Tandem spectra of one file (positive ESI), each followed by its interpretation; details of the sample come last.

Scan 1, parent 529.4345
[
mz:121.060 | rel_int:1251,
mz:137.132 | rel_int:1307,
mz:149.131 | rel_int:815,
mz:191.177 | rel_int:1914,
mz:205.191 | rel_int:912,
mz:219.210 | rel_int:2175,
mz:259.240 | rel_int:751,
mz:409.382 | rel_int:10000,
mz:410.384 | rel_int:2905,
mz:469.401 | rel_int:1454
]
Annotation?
Ranked ion formulas (unconfirmed): C33H57N2O3+ 0.23. Retention time: 17.9 min.

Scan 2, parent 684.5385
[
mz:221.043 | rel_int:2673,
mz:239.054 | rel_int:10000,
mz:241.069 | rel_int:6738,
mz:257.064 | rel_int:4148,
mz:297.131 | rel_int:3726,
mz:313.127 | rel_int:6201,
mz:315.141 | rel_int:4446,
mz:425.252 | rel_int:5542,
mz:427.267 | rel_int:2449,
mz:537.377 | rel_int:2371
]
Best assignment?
Tentative composition C39H74NO8+. Retention time: 17.9 min.
Fragment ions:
  427.267: C23H39O7+
  313.127: C15H21O7+
  297.131: C15H21O6+
  257.064: C11H13O7+
  241.069: C11H13O6+
  239.054: C11H11O6+
  221.043: C11H9O5+

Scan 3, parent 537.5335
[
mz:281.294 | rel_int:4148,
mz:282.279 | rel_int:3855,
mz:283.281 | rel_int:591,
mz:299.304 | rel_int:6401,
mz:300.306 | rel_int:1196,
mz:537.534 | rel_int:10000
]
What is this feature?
[M+H]+ of C34H68N2O2; a weak lead is N-[2-(hexadecanoylamino)ethyl]hexadecanamide, CCCCCCCCCCCCCCCC(=O)NCCNC(=O)CCCCCCCCCCCCCCC or something close to it. Class: Fatty Acyls. Confidence 0.66. Retention time: 17.9 min.
Candidates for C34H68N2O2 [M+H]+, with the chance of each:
  N-[2-(hexadecanoylamino)ethyl]hexadecanamide, CCCCCCCCCCCCCCCC(=O)NCCNC(=O)CCCCCCCCCCCCCCC, p=0.66
  not listed, p=0.34
Fragment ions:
  537.534: C34H69N2O2+ precursor
  299.304: C18H39N2O+
  282.279: C18H36NO+
  281.294: C18H37N2+

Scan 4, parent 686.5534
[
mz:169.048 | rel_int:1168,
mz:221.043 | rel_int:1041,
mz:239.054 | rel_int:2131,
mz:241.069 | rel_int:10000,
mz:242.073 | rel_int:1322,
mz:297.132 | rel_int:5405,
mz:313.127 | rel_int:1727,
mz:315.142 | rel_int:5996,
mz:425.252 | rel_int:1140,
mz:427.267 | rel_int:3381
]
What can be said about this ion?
Tentative composition C39H76NO8+. Confidence 0.59. Retention time: 17.9 min.
Fragment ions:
  315.142: C15H23O7+
  313.127: C15H21O7+
  297.132: C15H21O6+
  241.069: C11H13O6+
  239.054: C11H11O6+
  221.043: C11H9O5+
  169.048: C8H9O4+

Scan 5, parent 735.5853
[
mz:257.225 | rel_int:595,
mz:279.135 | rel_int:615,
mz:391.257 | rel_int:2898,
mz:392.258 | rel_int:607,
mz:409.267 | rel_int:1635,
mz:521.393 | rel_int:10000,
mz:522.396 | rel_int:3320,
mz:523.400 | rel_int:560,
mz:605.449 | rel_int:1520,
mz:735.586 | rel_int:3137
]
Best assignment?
Tentative composition C43H79N2O7+. Confidence 0.70. Retention time: 17.9 min.
Fragment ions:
  735.586: C43H79N2O7+ precursor
  605.449: C35H61N2O6+
  521.393: C30H53N2O5+
  409.267: C22H37N2O5+
  391.257: C22H35N2O4+
  257.225: C19H29+

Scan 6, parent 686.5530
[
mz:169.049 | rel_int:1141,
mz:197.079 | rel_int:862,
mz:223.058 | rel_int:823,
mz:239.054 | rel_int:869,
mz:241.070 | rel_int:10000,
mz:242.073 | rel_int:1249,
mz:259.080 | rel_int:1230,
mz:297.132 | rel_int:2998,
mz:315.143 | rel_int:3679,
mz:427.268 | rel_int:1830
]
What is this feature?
Tentative composition C39H76NO8+. Confidence 0.59. Retention time: 17.9 min.
Fragment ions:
  315.143: C15H23O7+
  297.132: C15H21O6+
  259.080: C11H15O7+
  241.070: C11H13O6+
  239.054: C11H11O6+
  223.058: C11H11O5+
  197.079: C10H13O4+
  169.049: C8H9O4+

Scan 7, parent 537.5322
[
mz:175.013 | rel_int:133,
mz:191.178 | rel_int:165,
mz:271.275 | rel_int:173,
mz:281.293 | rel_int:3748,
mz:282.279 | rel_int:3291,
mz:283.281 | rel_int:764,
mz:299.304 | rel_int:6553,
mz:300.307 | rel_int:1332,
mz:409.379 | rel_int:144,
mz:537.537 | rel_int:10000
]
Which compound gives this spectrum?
[M+H]+ of C34H68N2O2; a weak lead is N-[2-(hexadecanoylamino)ethyl]hexadecanamide, CCCCCCCCCCCCCCCC(=O)NCCNC(=O)CCCCCCCCCCCCCCC or something close to it. Confidence 0.66. Retention time: 18.0 min.
Candidates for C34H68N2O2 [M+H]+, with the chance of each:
  N-[2-(hexadecanoylamino)ethyl]hexadecanamide, CCCCCCCCCCCCCCCC(=O)NCCNC(=O)CCCCCCCCCCCCCCC, p=0.66
  not listed, p=0.34
Fragment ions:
  537.537: C34H69N2O2+ precursor
  299.304: C18H39N2O+
  282.279: C18H36NO+
  281.293: C18H37N2+

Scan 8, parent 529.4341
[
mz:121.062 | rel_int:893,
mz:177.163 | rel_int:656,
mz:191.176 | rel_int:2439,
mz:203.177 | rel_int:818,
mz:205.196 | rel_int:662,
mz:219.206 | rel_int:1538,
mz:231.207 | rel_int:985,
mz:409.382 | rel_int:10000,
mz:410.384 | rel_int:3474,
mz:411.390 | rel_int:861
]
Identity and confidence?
Ranked ion formulas (unconfirmed): C33H57N2O3+ 0.21. Retention time: 18.0 min.

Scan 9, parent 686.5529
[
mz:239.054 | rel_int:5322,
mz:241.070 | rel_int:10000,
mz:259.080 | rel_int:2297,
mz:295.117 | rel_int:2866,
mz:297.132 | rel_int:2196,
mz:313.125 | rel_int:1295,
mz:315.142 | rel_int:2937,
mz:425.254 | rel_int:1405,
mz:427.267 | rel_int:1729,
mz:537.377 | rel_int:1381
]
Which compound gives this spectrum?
Tentative composition C39H76NO8+. Confidence 0.59. Retention time: 18.0 min.
Fragment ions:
  315.142: C15H23O7+
  297.132: C15H21O6+
  295.117: C15H19O6+
  259.080: C11H15O7+
  241.070: C11H13O6+
  239.054: C11H11O6+

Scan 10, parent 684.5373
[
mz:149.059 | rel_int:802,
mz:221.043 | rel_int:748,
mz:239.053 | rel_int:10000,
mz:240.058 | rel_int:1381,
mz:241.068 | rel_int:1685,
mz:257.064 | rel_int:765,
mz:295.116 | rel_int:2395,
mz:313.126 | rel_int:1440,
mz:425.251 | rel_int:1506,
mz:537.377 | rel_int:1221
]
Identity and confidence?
Tentative composition C39H74NO8+. Confidence 0.65. Retention time: 18.1 min.
Fragment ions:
  313.126: C15H21O7+
  295.116: C15H19O6+
  257.064: C11H13O7+
  241.068: C11H13O6+
  239.053: C11H11O6+
  221.043: C11H9O5+
  149.059: C9H9O2+

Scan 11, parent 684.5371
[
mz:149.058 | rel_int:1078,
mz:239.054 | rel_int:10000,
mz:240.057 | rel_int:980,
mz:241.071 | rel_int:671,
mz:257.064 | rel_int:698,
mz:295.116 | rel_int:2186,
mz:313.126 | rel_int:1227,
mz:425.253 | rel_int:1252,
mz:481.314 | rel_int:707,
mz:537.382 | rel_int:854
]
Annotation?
Tentative composition C39H74NO8+. Confidence 0.65. Retention time: 18.1 min.
Fragment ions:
  313.126: C15H21O7+
  295.116: C15H19O6+
  257.064: C11H13O7+
  241.071: C11H13O6+
  239.054: C11H11O6+
  149.058: C9H9O2+

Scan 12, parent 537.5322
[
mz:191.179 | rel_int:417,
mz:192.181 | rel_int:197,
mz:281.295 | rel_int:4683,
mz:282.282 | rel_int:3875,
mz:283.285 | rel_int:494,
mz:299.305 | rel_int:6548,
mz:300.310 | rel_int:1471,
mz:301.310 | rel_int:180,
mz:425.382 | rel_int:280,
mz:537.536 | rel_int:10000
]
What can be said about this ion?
[M+H]+ of C34H68N2O2; a weak lead is N-[2-(hexadecanoylamino)ethyl]hexadecanamide, CCCCCCCCCCCCCCCC(=O)NCCNC(=O)CCCCCCCCCCCCCCC or something close to it. Class: Fatty Acyls. Confidence 0.64. Retention time: 18.2 min.
Candidates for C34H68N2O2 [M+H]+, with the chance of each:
  N-[2-(hexadecanoylamino)ethyl]hexadecanamide, CCCCCCCCCCCCCCCC(=O)NCCNC(=O)CCCCCCCCCCCCCCC, p=0.64
  not listed, p=0.36
Fragment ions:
  537.536: C34H69N2O2+ precursor
  299.305: C18H39N2O+
  282.282: C18H36NO+
  281.295: C18H37N2+
  191.179: C14H23+

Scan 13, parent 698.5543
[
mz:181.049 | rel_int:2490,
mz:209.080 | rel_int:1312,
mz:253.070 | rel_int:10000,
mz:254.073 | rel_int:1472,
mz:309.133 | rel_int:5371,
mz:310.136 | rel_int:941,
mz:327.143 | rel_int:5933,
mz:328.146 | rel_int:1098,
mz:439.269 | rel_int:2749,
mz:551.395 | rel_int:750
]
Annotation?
C40H76NO8+; most likely C40H72O8 as [M+NH4]+. No structure assigned. Confidence 0.85. Retention time: 18.2 min.
Fragment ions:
  327.143: C16H23O7+
  309.133: C16H21O6+
  253.070: C12H13O6+
  209.080: C11H13O4+
  181.049: C9H9O4+

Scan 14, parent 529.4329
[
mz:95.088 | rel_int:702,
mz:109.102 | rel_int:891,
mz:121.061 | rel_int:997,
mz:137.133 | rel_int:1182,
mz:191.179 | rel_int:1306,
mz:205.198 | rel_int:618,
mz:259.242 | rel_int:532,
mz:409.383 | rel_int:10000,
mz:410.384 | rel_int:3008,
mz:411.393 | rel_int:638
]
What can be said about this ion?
Fragments with one fitting formula: 137.133 C10H17+, 109.102 C8H13+. Ranked ion formulas (unconfirmed): C33H57N2O3+ 0.11. Retention time: 18.2 min.

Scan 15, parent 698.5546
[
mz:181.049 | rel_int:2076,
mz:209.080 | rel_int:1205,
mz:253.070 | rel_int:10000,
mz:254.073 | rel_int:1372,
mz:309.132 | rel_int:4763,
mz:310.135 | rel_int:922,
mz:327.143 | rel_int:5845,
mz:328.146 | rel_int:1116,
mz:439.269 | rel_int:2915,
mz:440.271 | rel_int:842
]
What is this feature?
C40H76NO8+; most likely C40H72O8 as [M+NH4]+. No structure assigned. Confidence 0.85. Retention time: 18.2 min.
Fragment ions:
  327.143: C16H23O7+
  309.132: C16H21O6+
  253.070: C12H13O6+
  209.080: C11H13O4+
  181.049: C9H9O4+

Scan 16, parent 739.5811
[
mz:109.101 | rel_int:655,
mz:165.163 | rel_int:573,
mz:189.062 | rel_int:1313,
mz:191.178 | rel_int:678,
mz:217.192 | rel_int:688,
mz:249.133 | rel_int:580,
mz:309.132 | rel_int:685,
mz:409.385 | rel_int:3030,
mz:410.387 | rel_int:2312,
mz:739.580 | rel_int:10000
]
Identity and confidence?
Tentative composition C42H79N2O8+. This ion alone may not settle the call. Confidence 0.77. Retention time: 18.3 min.
Fragment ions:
  739.580: C42H79N2O8+ precursor
  249.133: C11H21O6+
  217.192: C11H25N2O2+
  191.178: C14H23+
  165.163: C12H21+
  109.101: C8H13+

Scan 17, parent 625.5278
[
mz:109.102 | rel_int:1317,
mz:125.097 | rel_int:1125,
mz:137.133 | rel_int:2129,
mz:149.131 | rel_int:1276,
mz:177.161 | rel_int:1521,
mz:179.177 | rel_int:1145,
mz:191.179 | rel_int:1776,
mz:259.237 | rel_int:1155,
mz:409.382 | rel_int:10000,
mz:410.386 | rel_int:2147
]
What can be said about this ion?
Fragments with one fitting formula: 137.133 C10H17+, 109.102 C8H13+. Ranked ion formulas (unconfirmed): C40H69N2O3+ 0.16. Retention time: 18.3 min.

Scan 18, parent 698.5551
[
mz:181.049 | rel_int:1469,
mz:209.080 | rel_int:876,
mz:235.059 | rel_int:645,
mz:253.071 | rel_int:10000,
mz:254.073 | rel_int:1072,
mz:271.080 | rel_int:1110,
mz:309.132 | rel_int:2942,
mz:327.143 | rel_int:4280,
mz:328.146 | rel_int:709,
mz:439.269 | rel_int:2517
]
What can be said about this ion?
C40H76NO8+; most likely C40H72O8 as [M+NH4]+. No structure assigned. Confidence 0.85. Retention time: 18.3 min.
Fragment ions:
  327.143: C16H23O7+
  309.132: C16H21O6+
  271.080: C12H15O7+
  253.071: C12H13O6+
  235.059: C12H11O5+
  209.080: C11H13O4+
  181.049: C9H9O4+

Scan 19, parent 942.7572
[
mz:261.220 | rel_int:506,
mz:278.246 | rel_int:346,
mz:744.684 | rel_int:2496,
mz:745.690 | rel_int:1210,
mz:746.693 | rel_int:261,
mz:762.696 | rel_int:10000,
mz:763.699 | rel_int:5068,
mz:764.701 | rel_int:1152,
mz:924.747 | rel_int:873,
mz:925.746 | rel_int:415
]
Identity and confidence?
A weak lead: HexCer 48:2;O5, C54H103NO11, [M+H]+. Confidence 0.72. Retention time: 18.3 min.
Fragment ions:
  924.747: C54H102NO10+ loss of H2O
  763.699: C52H91O3+
  762.696: C48H92NO5+
  744.684: C48H90NO4+
  261.220: C18H29O+

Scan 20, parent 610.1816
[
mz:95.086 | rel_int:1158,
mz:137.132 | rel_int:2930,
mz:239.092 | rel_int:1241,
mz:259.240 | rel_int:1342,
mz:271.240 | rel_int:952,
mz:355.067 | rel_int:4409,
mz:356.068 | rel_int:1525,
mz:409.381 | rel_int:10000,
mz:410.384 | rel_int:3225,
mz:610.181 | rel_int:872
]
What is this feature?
Reads as siloxane background ion. A better scan would help confirm this. Confidence 0.93. Retention time: 18.3 min.

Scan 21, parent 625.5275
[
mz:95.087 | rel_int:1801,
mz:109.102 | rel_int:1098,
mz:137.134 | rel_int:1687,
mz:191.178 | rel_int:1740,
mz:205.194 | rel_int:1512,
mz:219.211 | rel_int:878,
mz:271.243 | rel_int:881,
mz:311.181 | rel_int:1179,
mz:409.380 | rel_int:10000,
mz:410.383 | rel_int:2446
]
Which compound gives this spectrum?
Fragments with one fitting formula: 137.134 C10H17+, 109.102 C8H13+, 95.087 C7H11+. Ranked ion formulas (unconfirmed): C40H69N2O3+ 0.12. Retention time: 18.3 min.

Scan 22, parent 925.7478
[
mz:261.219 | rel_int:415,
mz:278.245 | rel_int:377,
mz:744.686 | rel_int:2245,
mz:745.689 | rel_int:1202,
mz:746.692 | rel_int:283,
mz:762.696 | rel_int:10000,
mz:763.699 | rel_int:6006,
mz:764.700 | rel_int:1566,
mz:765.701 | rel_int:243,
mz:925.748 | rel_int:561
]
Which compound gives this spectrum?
Losses from the precursor: C6H10O5 to 763.699, C6H12O6 to 745.689. Retention time: 18.4 min.

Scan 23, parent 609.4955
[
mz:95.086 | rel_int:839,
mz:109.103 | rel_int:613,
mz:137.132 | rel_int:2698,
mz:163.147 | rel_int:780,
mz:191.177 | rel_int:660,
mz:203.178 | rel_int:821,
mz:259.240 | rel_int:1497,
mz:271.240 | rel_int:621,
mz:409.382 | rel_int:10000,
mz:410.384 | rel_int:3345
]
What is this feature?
Fragments with one fitting formula: 109.103 C8H13+, 95.086 C7H11+. Retention time: 18.4 min.

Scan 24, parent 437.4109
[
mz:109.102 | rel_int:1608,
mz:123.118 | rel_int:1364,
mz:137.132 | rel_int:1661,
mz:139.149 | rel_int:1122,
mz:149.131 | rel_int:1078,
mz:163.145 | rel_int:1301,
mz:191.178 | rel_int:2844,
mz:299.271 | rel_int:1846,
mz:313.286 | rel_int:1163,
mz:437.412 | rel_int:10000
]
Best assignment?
Ranked ion formulas (unconfirmed): C27H53N2O2+ 0.54; C32H53+ 0.25. If right, neutral C27H52N2O2, [M+H]+. Under C27H53N2O2+: peaks explained: 313.286 C18H37N2O2+, 299.271 C17H35N2O2+, 191.178 C14H23+, 163.145 C7H19N2O2+, 149.131 C11H17+, 139.149 C10H19+, 137.132 C10H17+, 123.118 C9H15+, 109.102 C8H13+. Retention time: 18.4 min.

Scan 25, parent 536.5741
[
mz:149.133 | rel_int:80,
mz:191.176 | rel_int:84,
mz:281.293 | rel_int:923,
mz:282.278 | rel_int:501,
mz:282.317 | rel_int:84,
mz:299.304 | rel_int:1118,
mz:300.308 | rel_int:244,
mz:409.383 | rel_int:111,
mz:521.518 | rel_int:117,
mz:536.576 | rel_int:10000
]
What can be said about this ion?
Fragments with one fitting formula: 149.133 C11H17+. Retention time: 18.4 min.

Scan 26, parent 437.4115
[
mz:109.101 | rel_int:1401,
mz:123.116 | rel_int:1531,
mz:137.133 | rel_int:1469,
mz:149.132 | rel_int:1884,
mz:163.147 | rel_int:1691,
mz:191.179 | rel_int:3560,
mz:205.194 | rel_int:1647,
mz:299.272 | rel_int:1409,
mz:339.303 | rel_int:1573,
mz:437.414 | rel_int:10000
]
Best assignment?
Ranked ion formulas (unconfirmed): C32H53+ 0.72; C27H53N2O2+ 0.12. Under C32H53+: fragment formulas: 339.303 C25H39+, 299.272 C22H35+, 205.194 C15H25+, 191.179 C14H23+, 163.147 C12H19+, 149.132 C11H17+, 137.133 C10H17+, 123.116 C9H15+, 109.101 C8H13+. Retention time: 18.5 min.

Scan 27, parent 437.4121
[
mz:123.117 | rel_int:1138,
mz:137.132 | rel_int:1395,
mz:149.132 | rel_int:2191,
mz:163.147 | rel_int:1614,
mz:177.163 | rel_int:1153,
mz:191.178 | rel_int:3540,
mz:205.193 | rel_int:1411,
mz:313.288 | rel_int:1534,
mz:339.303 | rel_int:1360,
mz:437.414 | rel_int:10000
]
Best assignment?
Ranked ion formulas (unconfirmed): C32H53+ 0.71; C27H53N2O2+ 0.10. Under C32H53+: fragments: 339.303 C25H39+, 313.288 C23H37+, 205.193 C15H25+, 191.178 C14H23+, 177.163 C13H21+, 163.147 C12H19+, 149.132 C11H17+, 137.132 C10H17+, 123.117 C9H15+. Retention time: 18.5 min.

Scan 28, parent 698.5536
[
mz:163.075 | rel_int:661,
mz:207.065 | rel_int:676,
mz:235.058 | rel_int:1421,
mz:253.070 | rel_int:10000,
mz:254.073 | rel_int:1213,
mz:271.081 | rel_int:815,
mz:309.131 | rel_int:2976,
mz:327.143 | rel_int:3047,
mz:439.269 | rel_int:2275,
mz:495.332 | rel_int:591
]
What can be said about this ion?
C40H76NO8+; most likely C40H72O8 as [M+NH4]+. No structure assigned. Confidence 0.85. Retention time: 18.5 min.
Fragment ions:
  327.143: C16H23O7+
  309.131: C16H21O6+
  271.081: C12H15O7+
  253.070: C12H13O6+
  235.058: C12H11O5+
  207.065: C11H11O4+
  163.075: C10H11O2+

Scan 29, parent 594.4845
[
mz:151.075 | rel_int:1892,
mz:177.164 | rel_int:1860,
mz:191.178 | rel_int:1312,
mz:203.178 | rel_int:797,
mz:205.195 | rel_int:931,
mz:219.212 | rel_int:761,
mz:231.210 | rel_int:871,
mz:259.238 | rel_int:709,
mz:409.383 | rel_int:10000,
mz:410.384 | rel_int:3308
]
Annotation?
Tentative composition C39H64NO3+. A better scan would help confirm this. Confidence 0.69. Retention time: 18.5 min.
Fragment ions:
  409.383: C30H49+
  259.238: C19H31+
  231.210: C17H27+
  219.212: C16H27+
  205.195: C15H25+
  203.178: C15H23+
  191.178: C14H23+
  177.164: C13H21+
  151.075: C9H11O2+

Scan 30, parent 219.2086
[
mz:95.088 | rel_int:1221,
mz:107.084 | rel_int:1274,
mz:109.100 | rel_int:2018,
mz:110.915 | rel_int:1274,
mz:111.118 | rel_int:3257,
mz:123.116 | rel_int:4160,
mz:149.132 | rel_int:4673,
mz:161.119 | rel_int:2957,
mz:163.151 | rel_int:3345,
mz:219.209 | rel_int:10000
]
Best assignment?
The ion is C16H27+. A better scan would help confirm this. Retention time: 18.5 min.

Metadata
Source given for the study: eudicotyledons
MS platform: Maxis II q-TOF
Preparation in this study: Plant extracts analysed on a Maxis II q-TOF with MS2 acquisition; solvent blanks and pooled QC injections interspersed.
Material: main branch
Project: Various plant parts
Tags: Euphorbia, LC-MS
MassIVE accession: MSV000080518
